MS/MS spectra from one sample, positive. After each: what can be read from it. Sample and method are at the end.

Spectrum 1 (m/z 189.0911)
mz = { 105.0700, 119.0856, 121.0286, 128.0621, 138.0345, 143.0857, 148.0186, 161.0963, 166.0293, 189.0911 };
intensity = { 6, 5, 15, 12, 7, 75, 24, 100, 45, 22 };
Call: Low-mass fragments fit 143.0857 C11H11+, 119.0856 C9H11+, 105.0700 C8H9+. Eluted at 451 s.

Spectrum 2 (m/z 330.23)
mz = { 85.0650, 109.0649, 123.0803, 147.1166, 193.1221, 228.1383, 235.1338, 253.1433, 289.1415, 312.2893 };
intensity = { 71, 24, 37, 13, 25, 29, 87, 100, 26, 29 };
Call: Low-mass fragments fit 123.0803 C8H11O+, 109.0649 C7H9O+, 85.0650 C5H9O+. Eluted at 455 s.

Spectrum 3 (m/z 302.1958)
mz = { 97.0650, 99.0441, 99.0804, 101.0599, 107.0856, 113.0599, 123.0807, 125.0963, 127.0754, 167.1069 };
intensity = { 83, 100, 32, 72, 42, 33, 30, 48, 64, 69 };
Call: Low-mass fragments fit 167.1069 C10H15O2+, 127.0754 C7H11O2+, 125.0963 C8H13O+, 123.0807 C8H11O+, 113.0599 C6H9O2+, 107.0856 C8H11+, 101.0599 C5H9O2+, 99.0804 C6H11O+, 99.0441 C5H7O2+, 97.0650 C6H9O+. Eluted at 457 s.

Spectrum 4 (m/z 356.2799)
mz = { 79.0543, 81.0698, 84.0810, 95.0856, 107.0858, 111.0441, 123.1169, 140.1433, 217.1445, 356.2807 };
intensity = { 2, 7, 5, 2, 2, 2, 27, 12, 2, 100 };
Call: Low-mass fragments fit 140.1433 C9H18N+, 123.1169 C9H15+, 111.0441 C6H7O2+, 107.0858 C8H11+, 95.0856 C7H11+, 84.0810 C5H10N+, 81.0698 C6H9+, 79.0543 C6H7+. Eluted at 459 s.

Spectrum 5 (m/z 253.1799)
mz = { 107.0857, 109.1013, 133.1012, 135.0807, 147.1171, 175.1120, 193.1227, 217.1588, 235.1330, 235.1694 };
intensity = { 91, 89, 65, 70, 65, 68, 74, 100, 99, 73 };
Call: Low-mass fragments fit 147.1171 C11H15+, 135.0807 C9H11O+, 133.1012 C10H13+, 109.1013 C8H13+, 107.0857 C8H11+. Eluted at 462 s.

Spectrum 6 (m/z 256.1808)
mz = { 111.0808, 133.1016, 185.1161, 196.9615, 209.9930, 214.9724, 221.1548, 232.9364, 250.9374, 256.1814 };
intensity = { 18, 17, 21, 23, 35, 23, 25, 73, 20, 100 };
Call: Low-mass fragments fit 133.1016 C10H13+. Eluted at 472 s.

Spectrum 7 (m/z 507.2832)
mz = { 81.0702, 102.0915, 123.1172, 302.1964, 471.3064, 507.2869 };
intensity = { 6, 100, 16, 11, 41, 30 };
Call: Low-mass fragments fit 123.1172 C9H15+, 102.0915 C5H12NO+, 81.0702 C6H9+. Eluted at 472 s.

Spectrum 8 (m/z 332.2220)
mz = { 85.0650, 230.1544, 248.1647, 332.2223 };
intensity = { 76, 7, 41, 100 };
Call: Low-mass fragments fit 85.0650 C5H9O+. Eluted at 474 s.

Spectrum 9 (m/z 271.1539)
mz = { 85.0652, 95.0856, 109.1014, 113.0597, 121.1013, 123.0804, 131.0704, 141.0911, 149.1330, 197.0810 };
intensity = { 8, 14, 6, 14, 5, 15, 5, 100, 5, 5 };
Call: Low-mass fragments fit 141.0911 C8H13O2+, 123.0804 C8H11O+, 121.1013 C9H13+, 113.0597 C6H9O2+, 109.1014 C8H13+, 95.0856 C7H11+, 85.0652 C5H9O+. Eluted at 478 s.

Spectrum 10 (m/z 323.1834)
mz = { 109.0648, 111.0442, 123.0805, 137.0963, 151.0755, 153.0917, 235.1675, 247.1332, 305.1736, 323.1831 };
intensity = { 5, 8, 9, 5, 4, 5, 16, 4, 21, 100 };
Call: Low-mass fragments fit 153.0917 C9H13O2+, 137.0963 C9H13O+, 123.0805 C8H11O+, 111.0442 C6H7O2+, 109.0648 C7H9O+. Eluted at 484 s.

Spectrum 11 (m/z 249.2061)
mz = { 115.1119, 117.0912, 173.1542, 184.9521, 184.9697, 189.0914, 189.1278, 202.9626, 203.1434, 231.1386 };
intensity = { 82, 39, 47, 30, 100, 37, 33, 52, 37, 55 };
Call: Low-mass fragments fit 173.1542 C10H21O2+, 117.0912 C6H13O2+, 115.1119 C7H15O+. Eluted at 484 s.

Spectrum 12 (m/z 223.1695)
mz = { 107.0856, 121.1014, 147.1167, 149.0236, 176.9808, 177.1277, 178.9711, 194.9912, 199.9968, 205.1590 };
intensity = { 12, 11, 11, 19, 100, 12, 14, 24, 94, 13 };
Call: Low-mass fragments fit 147.1167 C11H15+, 121.1014 C9H13+, 107.0856 C8H11+. Eluted at 485 s.

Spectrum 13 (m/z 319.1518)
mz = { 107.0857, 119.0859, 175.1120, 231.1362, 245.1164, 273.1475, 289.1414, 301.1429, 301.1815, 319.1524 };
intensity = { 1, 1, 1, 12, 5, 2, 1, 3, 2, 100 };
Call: Low-mass fragments fit 119.0859 C9H11+, 107.0857 C8H11+. Eluted at 487 s.

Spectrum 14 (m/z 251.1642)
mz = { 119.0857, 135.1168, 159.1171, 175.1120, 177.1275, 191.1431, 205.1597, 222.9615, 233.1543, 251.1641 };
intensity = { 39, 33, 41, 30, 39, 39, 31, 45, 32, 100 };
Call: Low-mass fragments fit 159.1171 C12H15+, 135.1168 C10H15+, 119.0857 C9H11+. Eluted at 497 s.

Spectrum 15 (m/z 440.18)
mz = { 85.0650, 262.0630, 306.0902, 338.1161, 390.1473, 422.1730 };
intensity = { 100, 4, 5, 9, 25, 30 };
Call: Low-mass fragments fit 85.0650 C5H9O+. Eluted at 504 s.

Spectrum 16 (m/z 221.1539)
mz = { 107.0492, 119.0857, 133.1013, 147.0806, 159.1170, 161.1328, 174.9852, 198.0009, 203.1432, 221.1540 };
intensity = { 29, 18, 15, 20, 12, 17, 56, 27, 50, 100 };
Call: Low-mass fragments fit 161.1328 C12H17+, 159.1170 C12H15+, 133.1013 C10H13+, 119.0857 C9H11+, 107.0492 C7H7O+. Eluted at 506 s.

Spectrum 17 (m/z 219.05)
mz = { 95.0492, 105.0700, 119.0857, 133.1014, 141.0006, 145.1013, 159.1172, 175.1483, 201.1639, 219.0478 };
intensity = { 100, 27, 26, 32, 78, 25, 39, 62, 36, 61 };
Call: Unassigned. Eluted at 510 s.

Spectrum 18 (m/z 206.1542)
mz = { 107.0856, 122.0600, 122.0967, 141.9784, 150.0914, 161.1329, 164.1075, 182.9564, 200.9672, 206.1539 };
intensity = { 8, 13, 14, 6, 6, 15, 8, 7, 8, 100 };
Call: Low-mass fragments fit 164.1075 C10H14NO+, 161.1329 C12H17+, 150.0914 C9H12NO+, 122.0967 C8H12N+, 122.0600 C7H8NO+, 107.0856 C8H11+. Eluted at 511 s.

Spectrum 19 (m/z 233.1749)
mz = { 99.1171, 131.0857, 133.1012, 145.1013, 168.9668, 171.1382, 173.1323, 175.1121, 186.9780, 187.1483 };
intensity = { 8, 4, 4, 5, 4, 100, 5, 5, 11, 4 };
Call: Low-mass fragments fit 171.1382 C10H19O2+, 99.1171 C7H15+. Eluted at 515 s.

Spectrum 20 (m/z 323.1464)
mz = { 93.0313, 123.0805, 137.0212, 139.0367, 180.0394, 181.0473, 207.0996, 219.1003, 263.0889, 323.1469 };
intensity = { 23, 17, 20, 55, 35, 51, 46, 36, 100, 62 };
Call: Low-mass fragments fit 123.0805 C8H11O+. Eluted at 518 s.

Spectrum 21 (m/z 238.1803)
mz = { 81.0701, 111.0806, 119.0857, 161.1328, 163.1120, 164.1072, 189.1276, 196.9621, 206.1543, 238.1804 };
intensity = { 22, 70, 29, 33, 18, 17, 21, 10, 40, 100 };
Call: Low-mass fragments fit 164.1072 C10H14NO+, 163.1120 C11H15O+, 161.1328 C12H17+, 119.0857 C9H11+, 111.0806 C7H11O+, 81.0701 C6H9+. Eluted at 520 s.

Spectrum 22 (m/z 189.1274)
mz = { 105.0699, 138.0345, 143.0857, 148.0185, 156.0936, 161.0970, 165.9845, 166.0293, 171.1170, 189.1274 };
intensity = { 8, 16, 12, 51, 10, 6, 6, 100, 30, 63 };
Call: Low-mass fragments fit 171.1170 C13H15+, 143.0857 C11H11+, 105.0699 C8H9+. Eluted at 525 s.

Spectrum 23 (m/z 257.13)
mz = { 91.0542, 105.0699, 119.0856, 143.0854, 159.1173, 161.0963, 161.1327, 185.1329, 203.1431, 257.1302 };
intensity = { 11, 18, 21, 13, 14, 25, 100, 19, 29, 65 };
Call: Low-mass fragments fit 161.1327 C12H17+, 159.1173 C12H15+, 143.0854 C11H11+, 119.0856 C9H11+, 105.0699 C8H9+, 91.0542 C7H7+. Eluted at 530 s.

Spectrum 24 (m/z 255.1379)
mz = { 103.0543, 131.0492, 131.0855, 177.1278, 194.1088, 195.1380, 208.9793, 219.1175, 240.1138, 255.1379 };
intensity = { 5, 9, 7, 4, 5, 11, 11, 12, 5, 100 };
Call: Low-mass fragments fit 131.0855 C10H11+, 103.0543 C8H7+. Eluted at 531 s.

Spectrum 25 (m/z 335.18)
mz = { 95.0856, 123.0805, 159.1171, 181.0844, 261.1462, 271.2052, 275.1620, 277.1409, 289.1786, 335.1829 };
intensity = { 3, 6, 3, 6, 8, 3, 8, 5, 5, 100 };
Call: Low-mass fragments fit 159.1171 C12H15+, 123.0805 C8H11O+, 95.0856 C7H11+. Eluted at 534 s.

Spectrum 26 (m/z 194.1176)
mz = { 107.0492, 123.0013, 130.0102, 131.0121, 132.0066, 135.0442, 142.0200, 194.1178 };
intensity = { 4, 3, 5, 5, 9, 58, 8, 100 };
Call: Low-mass fragments fit 107.0492 C7H7O+. Eluted at 535 s.

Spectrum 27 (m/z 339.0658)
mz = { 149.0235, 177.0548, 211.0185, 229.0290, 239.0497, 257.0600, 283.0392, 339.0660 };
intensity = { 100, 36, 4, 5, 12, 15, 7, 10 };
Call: Probably not a sample metabolite as such: calcium adduct ion, CaC16H15N2O4+. Confidence 0.51. Eluted at 536 s.

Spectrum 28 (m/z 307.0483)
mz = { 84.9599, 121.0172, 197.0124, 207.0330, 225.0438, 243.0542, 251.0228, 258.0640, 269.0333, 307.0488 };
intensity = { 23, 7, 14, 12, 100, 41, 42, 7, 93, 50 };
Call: Reads as metal adduct ion. Confidence 0.87. Eluted at 536 s.

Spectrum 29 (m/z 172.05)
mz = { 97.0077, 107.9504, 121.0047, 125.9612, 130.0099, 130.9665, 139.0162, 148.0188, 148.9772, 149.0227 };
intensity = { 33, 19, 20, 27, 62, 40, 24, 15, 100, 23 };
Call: No annotation. Eluted at 539 s.

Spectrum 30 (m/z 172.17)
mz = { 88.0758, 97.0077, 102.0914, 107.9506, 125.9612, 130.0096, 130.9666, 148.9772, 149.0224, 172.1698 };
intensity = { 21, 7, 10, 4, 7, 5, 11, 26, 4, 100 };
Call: Low-mass fragments fit 102.0914 C5H12NO+, 88.0758 C4H10NO+. Eluted at 542 s.

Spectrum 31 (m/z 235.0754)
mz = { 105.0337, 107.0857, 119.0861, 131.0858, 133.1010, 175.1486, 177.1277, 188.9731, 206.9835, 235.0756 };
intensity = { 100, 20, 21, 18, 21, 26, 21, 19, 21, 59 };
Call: Unknown. Eluted at 545 s.

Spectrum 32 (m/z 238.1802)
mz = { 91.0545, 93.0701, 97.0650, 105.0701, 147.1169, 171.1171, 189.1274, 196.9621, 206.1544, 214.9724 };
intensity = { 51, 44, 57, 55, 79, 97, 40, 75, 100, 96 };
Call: Low-mass fragments fit 147.1169 C11H15+, 105.0701 C8H9+, 97.0650 C6H9O+, 93.0701 C7H9+, 91.0545 C7H7+. Eluted at 545 s.

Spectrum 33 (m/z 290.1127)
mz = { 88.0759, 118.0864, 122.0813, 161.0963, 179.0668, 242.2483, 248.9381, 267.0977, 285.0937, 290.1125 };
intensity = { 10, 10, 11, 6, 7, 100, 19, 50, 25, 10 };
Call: Low-mass fragments fit 122.0813 C4H12NO3+, 118.0864 C5H12NO2+, 88.0759 C4H10NO+. Eluted at 546 s.

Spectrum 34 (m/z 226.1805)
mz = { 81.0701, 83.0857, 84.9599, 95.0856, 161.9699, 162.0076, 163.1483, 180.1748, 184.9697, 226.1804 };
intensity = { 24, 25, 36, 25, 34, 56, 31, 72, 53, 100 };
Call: Low-mass fragments fit 163.1483 C12H19+, 95.0856 C7H11+, 83.0857 C6H11+, 81.0701 C6H9+. Eluted at 547 s.

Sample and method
Acquired on: Q-Exactive
Extract: unfiltered
Run type: medium control
Material: culture dissolved organic matter
Project: Pseudonitzschia Metabolomes
